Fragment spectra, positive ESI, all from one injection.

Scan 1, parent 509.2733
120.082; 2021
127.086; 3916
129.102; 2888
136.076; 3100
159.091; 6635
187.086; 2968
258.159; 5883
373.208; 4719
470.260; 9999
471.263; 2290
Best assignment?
Fragments with one fitting formula: 159.091 C10H11N2+, 136.076 C8H10NO+, 129.102 C6H13N2O+. No formula scored well. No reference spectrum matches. Eluted at 190 s.

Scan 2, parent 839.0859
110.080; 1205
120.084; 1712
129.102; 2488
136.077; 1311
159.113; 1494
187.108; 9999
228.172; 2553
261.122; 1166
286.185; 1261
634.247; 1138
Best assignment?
Fragments with one fitting formula: 159.113 C7H15N2O2+, 129.102 C6H13N2O+. No formula scored well. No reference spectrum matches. Eluted at 234 s.

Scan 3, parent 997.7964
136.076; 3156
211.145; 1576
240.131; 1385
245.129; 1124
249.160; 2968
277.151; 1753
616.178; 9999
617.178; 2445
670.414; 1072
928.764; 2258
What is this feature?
Fragments with one fitting formula: 136.076 C8H10NO+. No formula scored well. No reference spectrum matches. Eluted at 334 s.

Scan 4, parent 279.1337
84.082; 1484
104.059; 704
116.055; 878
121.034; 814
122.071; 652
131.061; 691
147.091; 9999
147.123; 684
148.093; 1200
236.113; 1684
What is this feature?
Ion formula probably C14H19N2O4+. Eluted at 116 s.

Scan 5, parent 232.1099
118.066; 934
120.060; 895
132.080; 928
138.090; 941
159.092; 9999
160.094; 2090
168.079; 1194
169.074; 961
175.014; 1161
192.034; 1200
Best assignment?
Fragments with one fitting formula: 159.092 C10H11N2+. No formula scored well. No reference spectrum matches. Eluted at 35 s.

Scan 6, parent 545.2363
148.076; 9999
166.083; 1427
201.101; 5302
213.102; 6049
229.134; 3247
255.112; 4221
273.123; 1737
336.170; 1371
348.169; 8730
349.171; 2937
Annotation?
No formula scored well. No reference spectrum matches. Eluted at 279 s.

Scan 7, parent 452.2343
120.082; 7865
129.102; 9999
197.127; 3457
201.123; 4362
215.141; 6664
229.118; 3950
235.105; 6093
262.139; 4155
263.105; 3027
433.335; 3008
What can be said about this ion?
Fragments with one fitting formula: 129.102 C6H13N2O+. No formula scored well. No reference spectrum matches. Eluted at 215 s.

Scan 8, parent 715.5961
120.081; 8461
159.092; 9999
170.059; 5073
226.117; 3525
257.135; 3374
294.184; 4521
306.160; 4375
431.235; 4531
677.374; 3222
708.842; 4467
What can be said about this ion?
Fragments with one fitting formula: 159.092 C10H11N2+, 120.081 C8H10N+. No formula scored well. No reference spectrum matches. Eluted at 254 s.

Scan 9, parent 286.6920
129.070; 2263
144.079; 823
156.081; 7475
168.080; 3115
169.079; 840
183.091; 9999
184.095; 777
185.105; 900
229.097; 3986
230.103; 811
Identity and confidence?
No formula scored well. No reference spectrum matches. Eluted at 156 s.

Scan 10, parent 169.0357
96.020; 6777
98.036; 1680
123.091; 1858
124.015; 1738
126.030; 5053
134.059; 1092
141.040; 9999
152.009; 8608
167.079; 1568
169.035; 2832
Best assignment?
Neutral losses: NH3 to 152.009, CO to 141.040, HNCO to 126.030, CH3NO to 124.015. Tentative formulas, best first: C5H5N4O3+ (46% of fragment height). The first would be C5H4N4O3 as [M+H]+. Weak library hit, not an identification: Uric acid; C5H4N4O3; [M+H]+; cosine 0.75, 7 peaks. Eluted at 20 s.

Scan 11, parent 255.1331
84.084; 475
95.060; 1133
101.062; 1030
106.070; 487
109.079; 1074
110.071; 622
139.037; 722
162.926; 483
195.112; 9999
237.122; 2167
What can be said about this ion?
Neutral losses: C2H4O2 to 195.112. Ion formula probably C12H19N2O4+. Eluted at 39 s.

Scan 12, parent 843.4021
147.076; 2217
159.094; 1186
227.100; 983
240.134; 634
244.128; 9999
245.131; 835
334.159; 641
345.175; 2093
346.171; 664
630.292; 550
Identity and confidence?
Fragment formulas: 345.175 C13H29O10+, 244.128 C10H18N3O4+, 147.076 C5H11N2O3+. Ion formula probably C43H55N8O10+. Eluted at 240 s.

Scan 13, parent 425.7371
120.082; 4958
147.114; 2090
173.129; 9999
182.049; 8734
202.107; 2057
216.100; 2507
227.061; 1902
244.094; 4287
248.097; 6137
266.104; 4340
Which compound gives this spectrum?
No formula scored well. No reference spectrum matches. Eluted at 189 s.

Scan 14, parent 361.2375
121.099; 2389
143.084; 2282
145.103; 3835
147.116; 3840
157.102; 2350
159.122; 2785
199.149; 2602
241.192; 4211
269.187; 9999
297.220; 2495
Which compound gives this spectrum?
Assigned ions: 297.220 C21H29O+, 147.116 C11H15+. Composition C22H33O4+; not identified further. Eluted at 264 s.

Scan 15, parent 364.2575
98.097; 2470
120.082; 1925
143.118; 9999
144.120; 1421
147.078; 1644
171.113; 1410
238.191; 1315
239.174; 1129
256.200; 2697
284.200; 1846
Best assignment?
Fragments with one fitting formula: 171.113 C8H15N2O2+, 143.118 C7H15N2O+, 98.097 C6H12N+. No formula scored well. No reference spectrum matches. Eluted at 199 s.

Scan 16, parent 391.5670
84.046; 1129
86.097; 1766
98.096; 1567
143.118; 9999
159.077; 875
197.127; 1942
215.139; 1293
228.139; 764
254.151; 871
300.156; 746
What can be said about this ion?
Fragments with one fitting formula: 159.077 C6H11N2O3+, 143.118 C7H15N2O+, 98.096 C6H12N+, 86.097 C5H12N+. No formula scored well. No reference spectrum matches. Eluted at 181 s.

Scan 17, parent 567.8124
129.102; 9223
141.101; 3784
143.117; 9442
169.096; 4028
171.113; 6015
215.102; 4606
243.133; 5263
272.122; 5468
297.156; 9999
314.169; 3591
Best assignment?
Fragments with one fitting formula: 171.113 C8H15N2O2+, 129.102 C6H13N2O+. No formula scored well. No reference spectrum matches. Eluted at 228 s.

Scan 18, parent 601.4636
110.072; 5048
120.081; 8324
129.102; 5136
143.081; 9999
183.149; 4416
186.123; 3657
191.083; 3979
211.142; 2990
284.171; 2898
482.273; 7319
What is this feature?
Fragments with one fitting formula: 143.081 C6H11N2O2+, 129.102 C6H13N2O+, 120.081 C8H10N+. No formula scored well. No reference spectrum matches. Eluted at 285 s.

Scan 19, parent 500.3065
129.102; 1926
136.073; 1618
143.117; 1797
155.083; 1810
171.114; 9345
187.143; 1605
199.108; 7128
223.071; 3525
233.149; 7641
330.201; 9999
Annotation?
Ion formula probably C23H42N5O7+. Eluted at 204 s.

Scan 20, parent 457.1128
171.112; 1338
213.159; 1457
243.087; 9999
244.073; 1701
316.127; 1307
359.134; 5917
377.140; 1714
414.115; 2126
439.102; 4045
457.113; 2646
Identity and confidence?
Neutral losses: H2O to 439.102. Fragments: 439.102 C17H20N4O8P+, 359.134 C17H19N4O5+. Likely flavin mononucleotide, Cc1cc2nc3c(O)nc(=O)nc-3n(CC(O)C(O)C(O)COP(=O)(O)O)c2cc1C (C17H21N4O9P, [M+H]+). Likely class: Pteridines and derivatives. Eluted at 149 s.
Candidates for C17H21N4O9P [M+H]+, with the chance of each: flavin mononucleotide, Cc1cc2nc3c(O)nc(=O)nc-3n(CC(O)C(O)C(O)COP(=O)(O)O)c2cc1C 0.77; Cc1cc2nc3c(=O)[nH]c(=O)nc-3n(CC(O)C(O)C(CO)OP(=O)(O)O)c2cc1C 0.07; Cc1cc2nc3c(=O)[nH]c(=O)nc-3n(CC(O)C(OP(=O)(O)O)C(O)CO)c2cc1C 0.07; Cc1cc2nc3c(=O)n(P(=O)(O)O)c(=O)nc-3n(CC(O)C(O)C(O)CO)c2cc1C 0.04; other 0.05

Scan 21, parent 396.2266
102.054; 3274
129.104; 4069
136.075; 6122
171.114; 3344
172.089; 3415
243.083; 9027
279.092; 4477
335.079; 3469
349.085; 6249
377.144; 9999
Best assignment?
Fragments with one fitting formula: 102.054 C4H8NO2+. No formula scored well. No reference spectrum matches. Eluted at 167 s.

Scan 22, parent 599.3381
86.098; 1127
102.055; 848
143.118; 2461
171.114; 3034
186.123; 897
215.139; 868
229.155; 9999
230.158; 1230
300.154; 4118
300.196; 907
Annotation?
Fragments with one fitting formula: 143.118 C7H15N2O+, 102.055 C4H8NO2+. No formula scored well. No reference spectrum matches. Eluted at 183 s.

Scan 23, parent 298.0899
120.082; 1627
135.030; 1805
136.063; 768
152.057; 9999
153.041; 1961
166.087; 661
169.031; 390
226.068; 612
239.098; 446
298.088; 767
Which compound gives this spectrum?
Ion formula probably C11H17NNaO7+. Another ion of the same compound would help confirm this. Much of the strong signal is not assigned to this ion. Eluted at 27 s.

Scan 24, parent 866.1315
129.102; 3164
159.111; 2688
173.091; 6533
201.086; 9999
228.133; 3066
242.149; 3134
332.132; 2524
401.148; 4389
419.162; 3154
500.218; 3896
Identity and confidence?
Fragments with one fitting formula: 173.091 C7H13N2O3+. No formula scored well. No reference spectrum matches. Eluted at 309 s.

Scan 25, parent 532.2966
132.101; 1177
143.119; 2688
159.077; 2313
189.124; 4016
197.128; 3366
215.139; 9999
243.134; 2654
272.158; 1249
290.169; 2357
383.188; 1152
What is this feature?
Ion formula probably C23H42N5O9+. Eluted at 186 s.
Candidates for C23H41N5O9 [M+H]+, with the chance of each: CCC(C)C(NC(=O)C(N)CCC(=O)O)C(=O)NC(C(=O)NCC(=O)NC(CC(C)C)C(=O)O)C(C)O (in silico) 0.04; CCC(C)C(N)C(=O)NC(CC(C)C)C(=O)NC(CCC(=O)O)C(=O)NC(C(=O)NCC(=O)O)C(C)O 0.03; CCC(C)C(N)C(=O)NC(CCC(=O)O)C(=O)NC(C(=O)NCC(=O)NC(C(=O)O)C(C)CC)C(C)O (in silico) 0.03; other 0.90

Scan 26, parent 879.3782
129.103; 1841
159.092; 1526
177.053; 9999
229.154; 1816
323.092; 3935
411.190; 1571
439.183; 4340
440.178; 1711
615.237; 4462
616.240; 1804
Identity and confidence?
Fragments with one fitting formula: 159.092 C10H11N2+. No formula scored well. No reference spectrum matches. Eluted at 269 s.

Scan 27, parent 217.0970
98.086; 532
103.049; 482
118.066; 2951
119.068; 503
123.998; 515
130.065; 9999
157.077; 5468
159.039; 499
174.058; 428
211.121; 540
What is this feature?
Ion formula probably C12H13N2O2+. Another ion of the same compound would help confirm this. Eluted at 184 s.

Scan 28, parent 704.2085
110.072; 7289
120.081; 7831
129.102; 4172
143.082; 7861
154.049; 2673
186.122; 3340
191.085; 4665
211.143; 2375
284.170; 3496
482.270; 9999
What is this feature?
Fragments with one fitting formula: 143.082 C6H11N2O2+, 120.081 C8H10N+. No formula scored well. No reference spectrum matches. Eluted at 279 s.

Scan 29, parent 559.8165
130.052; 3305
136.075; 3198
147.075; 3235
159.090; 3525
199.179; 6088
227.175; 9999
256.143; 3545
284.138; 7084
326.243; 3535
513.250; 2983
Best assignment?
No formula scored well. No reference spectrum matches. Eluted at 249 s.

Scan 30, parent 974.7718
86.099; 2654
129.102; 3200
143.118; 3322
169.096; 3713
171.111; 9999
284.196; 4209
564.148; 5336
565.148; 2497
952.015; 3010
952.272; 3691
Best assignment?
Fragments with one fitting formula: 143.118 C7H15N2O+. No formula scored well. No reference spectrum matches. Eluted at 294 s.

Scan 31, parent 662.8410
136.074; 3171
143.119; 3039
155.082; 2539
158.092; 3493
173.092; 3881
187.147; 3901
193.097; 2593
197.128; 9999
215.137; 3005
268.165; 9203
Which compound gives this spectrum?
Fragments with one fitting formula: 173.092 C7H13N2O3+, 158.092 C6H12N3O2+. No formula scored well. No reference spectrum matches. Eluted at 178 s.

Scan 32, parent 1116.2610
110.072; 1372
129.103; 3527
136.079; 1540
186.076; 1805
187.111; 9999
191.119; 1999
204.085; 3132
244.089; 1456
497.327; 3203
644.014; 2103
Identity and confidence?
Fragments with one fitting formula: 129.103 C6H13N2O+. No formula scored well. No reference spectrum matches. Eluted at 327 s.

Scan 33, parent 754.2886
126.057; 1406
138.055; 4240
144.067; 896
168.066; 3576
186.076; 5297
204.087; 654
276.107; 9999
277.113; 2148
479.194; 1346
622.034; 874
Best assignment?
[M+H-H2O]+ of C30H49N3O20; a weak lead is CC(=O)NC1C(OC2C(CO)OC(O)C(NC(C)=O)C2OC(C)C(=O)O)OC(CO)C(OC2OC(CO)C(O)C(OC(C)C(=O)O)C2NC(C)=O)C1O or something close to it. Likely class: Organooxygen compounds. Eluted at 56 s.
Candidates for C30H49N3O20 [M+H-H2O]+, with the chance of each: CC(=O)NC1C(OC2C(CO)OC(O)C(NC(C)=O)C2OC(C)C(=O)O)OC(CO)C(OC2OC(CO)C(O)C(OC(C)C(=O)O)C2NC(C)=O)C1O 0.23; other 0.77

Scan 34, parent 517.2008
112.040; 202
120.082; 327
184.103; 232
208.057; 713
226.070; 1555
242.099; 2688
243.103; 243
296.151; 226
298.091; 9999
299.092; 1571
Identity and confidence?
Ion formula probably C20H34N2NaO12+. Eluted at 32 s.

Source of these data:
Source: Mus musculus
Acquired on: impact
Sample: material: caecum tissue; extract: methanol-water (1:1); method: C18 RP-UHPLC, Bruker Maxis Impact, positive ESI; health: healthy
Project: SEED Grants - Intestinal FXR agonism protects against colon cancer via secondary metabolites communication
